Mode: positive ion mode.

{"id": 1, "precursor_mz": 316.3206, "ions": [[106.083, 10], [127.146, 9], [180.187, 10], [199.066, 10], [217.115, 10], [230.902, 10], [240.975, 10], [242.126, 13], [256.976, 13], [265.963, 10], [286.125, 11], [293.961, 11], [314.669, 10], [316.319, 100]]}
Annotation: Tentative composition C19H42NO2+. This scan alone may not settle the call. It comes off at 236 s.

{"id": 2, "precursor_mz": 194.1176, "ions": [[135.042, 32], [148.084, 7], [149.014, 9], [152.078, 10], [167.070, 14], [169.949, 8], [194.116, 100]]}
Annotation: Tentative composition C11H16NO2+. This scan alone may not settle the call. It comes off at 243 s.

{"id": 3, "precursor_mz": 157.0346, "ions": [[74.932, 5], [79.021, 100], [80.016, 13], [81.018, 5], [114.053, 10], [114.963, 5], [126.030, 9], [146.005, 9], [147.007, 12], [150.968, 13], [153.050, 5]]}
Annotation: Tentative composition C4H13O2S2+. This scan alone may not settle the call. (p = 0.86). It comes off at 233 s.
Annotated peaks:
79.021 = C2H7OS+

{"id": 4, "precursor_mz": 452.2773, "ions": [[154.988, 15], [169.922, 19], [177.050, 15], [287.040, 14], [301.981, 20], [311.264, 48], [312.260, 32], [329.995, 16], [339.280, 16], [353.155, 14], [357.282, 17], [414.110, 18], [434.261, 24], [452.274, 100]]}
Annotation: Tentative composition C21H43NO7P+. Much of the strong signal is not assigned to this ion. It comes off at 234 s.

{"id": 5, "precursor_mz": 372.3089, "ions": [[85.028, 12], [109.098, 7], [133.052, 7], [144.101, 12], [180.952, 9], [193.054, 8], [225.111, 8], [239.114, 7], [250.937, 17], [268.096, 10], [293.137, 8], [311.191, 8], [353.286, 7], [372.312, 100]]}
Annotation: The ion is C21H42NO4+. This scan alone may not settle the call. It comes off at 244 s.

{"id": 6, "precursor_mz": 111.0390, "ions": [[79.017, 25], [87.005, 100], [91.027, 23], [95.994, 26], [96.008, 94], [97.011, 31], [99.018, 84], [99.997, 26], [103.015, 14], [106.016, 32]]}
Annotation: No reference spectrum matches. No formula scored well. It comes off at 249 s.

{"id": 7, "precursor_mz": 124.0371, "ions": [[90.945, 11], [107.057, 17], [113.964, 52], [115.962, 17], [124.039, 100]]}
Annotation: Likely inorganic or metal-containing ion. This scan alone may not settle the call. (p = 0.70). It comes off at 250 s.

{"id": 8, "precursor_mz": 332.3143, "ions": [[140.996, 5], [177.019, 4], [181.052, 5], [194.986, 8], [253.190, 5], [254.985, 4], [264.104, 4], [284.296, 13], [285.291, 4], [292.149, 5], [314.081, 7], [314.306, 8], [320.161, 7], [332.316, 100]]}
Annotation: Tentative composition C19H42NO3+. This scan alone may not settle the call. It comes off at 248 s.

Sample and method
Acquired on: maXis
Sample: run type: pooled QC
Title: CalTech murine model autism study
